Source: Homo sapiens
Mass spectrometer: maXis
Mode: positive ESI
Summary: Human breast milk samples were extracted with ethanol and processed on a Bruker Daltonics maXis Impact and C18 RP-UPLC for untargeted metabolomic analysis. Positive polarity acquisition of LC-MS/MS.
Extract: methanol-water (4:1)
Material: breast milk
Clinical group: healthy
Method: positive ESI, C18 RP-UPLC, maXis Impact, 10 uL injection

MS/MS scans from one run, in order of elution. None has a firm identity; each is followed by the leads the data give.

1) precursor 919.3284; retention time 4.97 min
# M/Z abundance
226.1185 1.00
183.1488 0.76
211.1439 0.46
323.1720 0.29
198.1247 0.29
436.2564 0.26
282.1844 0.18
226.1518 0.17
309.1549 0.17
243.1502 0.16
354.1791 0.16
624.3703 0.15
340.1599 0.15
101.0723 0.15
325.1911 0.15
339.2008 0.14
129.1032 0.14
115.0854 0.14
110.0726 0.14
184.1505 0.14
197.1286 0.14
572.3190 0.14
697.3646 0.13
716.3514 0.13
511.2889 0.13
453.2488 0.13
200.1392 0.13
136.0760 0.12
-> Low-mass fragments fit 136.0760 C8H10NO+, 129.1032 C6H13N2O+. No confident formula. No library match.

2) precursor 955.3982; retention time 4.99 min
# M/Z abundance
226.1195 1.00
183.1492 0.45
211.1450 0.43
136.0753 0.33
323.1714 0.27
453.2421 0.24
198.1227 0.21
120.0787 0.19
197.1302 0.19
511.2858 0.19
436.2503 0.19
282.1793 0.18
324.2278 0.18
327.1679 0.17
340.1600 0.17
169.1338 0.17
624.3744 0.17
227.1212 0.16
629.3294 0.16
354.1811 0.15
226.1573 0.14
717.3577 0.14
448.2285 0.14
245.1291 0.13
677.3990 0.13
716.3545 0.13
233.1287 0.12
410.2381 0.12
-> Low-mass fragments fit 169.1338 C9H17N2O+. No confident formula. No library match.

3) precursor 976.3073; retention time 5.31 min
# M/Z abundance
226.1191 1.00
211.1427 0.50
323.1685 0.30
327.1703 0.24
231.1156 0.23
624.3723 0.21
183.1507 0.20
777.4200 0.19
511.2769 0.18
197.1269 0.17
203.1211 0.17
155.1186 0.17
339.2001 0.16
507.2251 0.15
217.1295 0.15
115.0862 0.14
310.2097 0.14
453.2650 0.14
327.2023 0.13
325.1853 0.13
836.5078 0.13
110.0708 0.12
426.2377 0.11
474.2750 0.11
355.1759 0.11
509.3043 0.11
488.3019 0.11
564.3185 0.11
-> Low-mass fragments fit 155.1186 C8H15N2O+, 115.0862 C5H11N2O+, 110.0708 C5H8N3+. No confident formula. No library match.

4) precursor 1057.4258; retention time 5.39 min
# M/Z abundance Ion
226.1177 1.00
211.1434 0.41 C11H19N2O2+
198.1281 0.40 C14H16N+
229.1357 0.38
183.1455 0.37
129.1010 0.20
327.1710 0.19
723.4247 0.19
159.0925 0.19 C10H11N2+
226.1579 0.17
470.2487 0.17
203.1198 0.17
578.2956 0.17
354.1731 0.17
169.1324 0.17
310.2183 0.17
453.2465 0.17
922.4764 0.17 C50H64N7O10+
101.0699 0.16
212.1502 0.16 C9H18N5O+
711.3998 0.16
388.1643 0.15
184.1514 0.15
572.8080 0.15
280.1693 0.15
511.2975 0.14
598.3026 0.14
120.0787 0.14
-> Ion formula probably C51H65N10O11S2+.
Candidates, with the chance of each: CC(C)C(NC(=O)C1CSSCC(NC(=O)C2CCC(=O)N2)C(=O)NC(Cc2ccccc2)C(=O)NC(Cc2c[nH]c3ccccc23)C(=O)NC(CCCCN)C(=O)NC(Cc2ccc(O)cc2)C(=O)N1)C(=O)O as [M+H]+: 0.06; CC(C)C(NC(=O)C1CSSC(C)(C)C(NC(=O)C(N)CC(=O)O)C(=O)NC(Cc2ccccc2)C(=O)NC(Cc2c[nH]c3ccccc23)C(=O)NC(CCCN)C(=O)NC(Cc2ccc(O)cc2)C(=O)N1)C(=O)O as [M+H-H2O]+: 0.04; something else: 0.90
